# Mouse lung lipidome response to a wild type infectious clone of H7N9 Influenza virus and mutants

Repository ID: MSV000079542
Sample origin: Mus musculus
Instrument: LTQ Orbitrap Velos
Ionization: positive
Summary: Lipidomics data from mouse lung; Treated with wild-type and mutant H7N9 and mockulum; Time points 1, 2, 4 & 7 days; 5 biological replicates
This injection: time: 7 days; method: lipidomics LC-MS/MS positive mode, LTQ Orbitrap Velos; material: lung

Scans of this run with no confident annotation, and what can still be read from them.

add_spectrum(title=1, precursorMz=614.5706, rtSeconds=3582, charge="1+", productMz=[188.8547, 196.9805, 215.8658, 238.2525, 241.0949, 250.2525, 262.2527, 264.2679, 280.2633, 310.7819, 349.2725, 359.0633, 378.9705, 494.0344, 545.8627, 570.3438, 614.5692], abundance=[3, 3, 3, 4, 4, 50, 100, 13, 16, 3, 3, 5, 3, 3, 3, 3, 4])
Likely the lipid Cer 37:0;O4 (C37H75NO5, [M+H]+). This scan alone may not settle the call. Estimated probability 0.71.
Peak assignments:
- 614.5692: C37H76NO5+ (precursor)
- 280.2633: C18H34NO+
- 264.2679: C18H34N+
- 262.2527: C18H32N+
- 250.2525: C17H32N+

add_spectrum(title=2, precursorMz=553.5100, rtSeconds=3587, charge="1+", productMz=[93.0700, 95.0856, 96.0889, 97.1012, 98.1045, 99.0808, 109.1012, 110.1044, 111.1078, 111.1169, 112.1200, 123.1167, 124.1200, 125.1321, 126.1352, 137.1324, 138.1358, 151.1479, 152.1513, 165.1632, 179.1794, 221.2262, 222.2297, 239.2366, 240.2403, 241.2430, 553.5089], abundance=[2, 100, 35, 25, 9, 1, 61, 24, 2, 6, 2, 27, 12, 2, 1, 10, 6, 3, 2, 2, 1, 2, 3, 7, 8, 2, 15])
Small ions: 137.1324 C10H17+, 123.1167 C9H15+, 111.1169 C8H15+, 109.1012 C8H13+, 97.1012 C7H13+, 95.0856 C7H11+. Formula: undetermined. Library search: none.

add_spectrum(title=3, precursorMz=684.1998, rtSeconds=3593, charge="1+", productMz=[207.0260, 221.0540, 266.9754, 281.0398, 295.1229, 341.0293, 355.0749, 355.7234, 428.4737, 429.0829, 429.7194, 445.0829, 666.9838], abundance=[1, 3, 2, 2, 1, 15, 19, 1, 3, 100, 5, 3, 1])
Reads as siloxane background ion. This scan alone may not settle the call. Estimated probability 0.93.

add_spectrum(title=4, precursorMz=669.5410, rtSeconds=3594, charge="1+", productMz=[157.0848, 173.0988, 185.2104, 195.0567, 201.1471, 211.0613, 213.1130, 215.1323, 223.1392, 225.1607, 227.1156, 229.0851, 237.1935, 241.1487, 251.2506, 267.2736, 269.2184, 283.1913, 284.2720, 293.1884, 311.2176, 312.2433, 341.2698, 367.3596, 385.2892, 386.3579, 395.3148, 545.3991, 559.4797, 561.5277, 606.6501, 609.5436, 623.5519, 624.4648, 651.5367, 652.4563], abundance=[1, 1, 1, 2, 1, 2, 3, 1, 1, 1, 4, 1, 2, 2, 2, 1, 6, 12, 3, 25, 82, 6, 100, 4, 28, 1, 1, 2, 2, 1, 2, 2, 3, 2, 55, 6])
Best ion formula, uncertain: C43H73O5+.
Peak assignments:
- 651.5367: C43H71O4+ loss of H2O
- 341.2698: C20H37O4+
- 283.1913: C16H27O4+

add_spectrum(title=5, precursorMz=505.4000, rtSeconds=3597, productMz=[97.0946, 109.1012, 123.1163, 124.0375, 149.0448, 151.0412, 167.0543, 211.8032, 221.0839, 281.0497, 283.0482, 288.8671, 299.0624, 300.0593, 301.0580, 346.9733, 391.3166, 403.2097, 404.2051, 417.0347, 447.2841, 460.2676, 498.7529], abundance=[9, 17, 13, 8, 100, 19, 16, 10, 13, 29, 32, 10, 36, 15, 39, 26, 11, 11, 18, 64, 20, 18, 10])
Small ions: 123.1163 C9H15+, 109.1012 C8H13+. Formula: undetermined. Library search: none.

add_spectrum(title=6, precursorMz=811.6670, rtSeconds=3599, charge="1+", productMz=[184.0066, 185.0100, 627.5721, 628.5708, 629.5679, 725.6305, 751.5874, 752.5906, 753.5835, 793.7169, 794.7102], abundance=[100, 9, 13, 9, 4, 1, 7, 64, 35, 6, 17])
Best ion formula, uncertain: C45H93N2NaO6P+. This scan alone may not settle the call.

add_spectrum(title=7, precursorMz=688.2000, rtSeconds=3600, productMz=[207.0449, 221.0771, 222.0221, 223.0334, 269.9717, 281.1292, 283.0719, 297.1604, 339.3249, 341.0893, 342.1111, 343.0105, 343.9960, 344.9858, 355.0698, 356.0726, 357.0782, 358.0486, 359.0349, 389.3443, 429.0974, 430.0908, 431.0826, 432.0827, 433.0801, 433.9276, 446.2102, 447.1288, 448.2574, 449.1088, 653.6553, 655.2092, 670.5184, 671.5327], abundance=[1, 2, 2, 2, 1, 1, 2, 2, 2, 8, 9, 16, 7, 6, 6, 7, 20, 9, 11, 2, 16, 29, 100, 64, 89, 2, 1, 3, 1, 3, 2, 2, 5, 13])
Candidate ion formulas, none certain: C36H34NO13+ (score 0.22, explains 87%). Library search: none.

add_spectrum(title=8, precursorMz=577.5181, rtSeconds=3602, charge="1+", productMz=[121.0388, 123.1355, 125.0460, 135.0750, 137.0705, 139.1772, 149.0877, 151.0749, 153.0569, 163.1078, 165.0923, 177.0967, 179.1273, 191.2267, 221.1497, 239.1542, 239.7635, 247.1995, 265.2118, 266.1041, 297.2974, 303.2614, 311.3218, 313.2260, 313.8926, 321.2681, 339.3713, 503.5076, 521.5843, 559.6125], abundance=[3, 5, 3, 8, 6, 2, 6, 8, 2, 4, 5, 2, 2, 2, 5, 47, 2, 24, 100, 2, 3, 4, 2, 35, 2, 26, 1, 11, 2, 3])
Best ion formula, uncertain: C37H69O4+. This scan alone may not settle the call.

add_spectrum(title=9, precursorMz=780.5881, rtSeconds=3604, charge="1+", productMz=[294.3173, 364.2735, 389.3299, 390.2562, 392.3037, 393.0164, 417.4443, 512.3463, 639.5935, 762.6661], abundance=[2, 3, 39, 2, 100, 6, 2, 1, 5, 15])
Best ion formula, uncertain: C45H83NO7P+. Likely class: Glycerophospholipids. This scan alone may not settle the call. Estimated probability 0.76.
Peak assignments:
- 389.3299: C25H43NO2+•

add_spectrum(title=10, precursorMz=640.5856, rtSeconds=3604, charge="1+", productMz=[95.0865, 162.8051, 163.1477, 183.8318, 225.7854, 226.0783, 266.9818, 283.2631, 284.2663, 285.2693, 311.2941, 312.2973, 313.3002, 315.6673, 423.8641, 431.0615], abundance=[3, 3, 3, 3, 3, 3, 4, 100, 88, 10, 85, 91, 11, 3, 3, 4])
Best ion formula, uncertain: C39H78NO5+.

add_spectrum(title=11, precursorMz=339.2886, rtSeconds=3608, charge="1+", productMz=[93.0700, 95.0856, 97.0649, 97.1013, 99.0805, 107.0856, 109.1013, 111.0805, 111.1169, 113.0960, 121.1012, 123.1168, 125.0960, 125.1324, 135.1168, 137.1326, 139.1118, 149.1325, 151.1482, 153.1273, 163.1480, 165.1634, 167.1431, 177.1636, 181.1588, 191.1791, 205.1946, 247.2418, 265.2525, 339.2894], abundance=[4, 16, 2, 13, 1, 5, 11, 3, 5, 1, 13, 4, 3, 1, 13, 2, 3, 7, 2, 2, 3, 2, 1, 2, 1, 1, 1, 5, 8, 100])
Ion C21H39O3+, likely [M+H-H2O]+ of C21H40O4; structure open. Estimated probability 0.84.
Peak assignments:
- 339.2894: C21H39O3+ (precursor)
- 265.2525: C18H33O+ loss of C3H6O2
- 247.2418: C18H31+ loss of C3H8O3
- 205.1946: C15H25+
- 191.1791: C14H23+
- 177.1636: C13H21+
- 167.1431: C11H19O+
- 165.1634: C12H21+
- 163.1480: C12H19+
- 153.1273: C10H17O+
- 151.1482: C11H19+
- 149.1325: C11H17+
- 139.1118: C9H15O+
- 137.1326: C10H17+
- 135.1168: C10H15+
- 125.1324: C9H17+
- 125.0960: C8H13O+
- 123.1168: C9H15+
- 121.1012: C9H13+
- 111.1169: C8H15+
- 111.0805: C7H11O+
- 109.1013: C8H13+
- 107.0856: C8H11+
- 99.0805: C6H11O+
- 97.1013: C7H13+
- 97.0649: C6H9O+
- 95.0856: C7H11+
- 93.0700: C7H9+

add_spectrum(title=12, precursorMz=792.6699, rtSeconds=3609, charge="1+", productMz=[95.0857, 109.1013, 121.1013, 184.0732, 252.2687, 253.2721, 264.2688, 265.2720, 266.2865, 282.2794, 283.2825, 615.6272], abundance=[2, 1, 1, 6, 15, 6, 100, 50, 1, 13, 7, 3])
A weak lead: HexCer 42:2;O2, C48H91NO8, [M+H-H2O]+. Estimated probability 0.51.
Peak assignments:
- 282.2794: C18H36NO+
- 264.2688: C18H34N+
- 252.2687: C17H34N+

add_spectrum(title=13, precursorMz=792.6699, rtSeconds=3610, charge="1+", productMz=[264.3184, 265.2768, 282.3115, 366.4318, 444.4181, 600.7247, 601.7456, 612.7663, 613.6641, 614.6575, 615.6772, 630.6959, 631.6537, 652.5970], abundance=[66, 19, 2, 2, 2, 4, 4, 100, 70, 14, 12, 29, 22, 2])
Composition C48H90NO7+; not identified further. This scan alone may not settle the call.

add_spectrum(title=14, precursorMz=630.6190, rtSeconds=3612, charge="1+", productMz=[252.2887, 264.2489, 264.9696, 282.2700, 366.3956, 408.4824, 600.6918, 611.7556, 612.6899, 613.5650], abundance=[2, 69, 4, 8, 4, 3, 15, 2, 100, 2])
Composition C42H80NO2+; not identified further. This scan alone may not settle the call. Much of the strong signal is not assigned to this ion.

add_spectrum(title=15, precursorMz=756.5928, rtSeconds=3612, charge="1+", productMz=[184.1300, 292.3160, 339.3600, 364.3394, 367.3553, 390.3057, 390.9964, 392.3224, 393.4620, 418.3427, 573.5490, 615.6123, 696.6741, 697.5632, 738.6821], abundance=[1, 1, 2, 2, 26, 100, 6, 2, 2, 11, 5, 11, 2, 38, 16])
Composition C43H83NO7P+; not identified further. Likely class: Glycerophospholipids. This scan alone may not settle the call. Estimated probability 0.96.
Peak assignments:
- 418.3427: C23H49NO3P+
- 367.3553: C24H47O2+

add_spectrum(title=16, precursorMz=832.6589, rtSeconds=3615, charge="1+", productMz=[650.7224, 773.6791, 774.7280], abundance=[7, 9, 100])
Best ion formula, uncertain: C48H91NNaO8+. Another ion of the same compound would help confirm this.
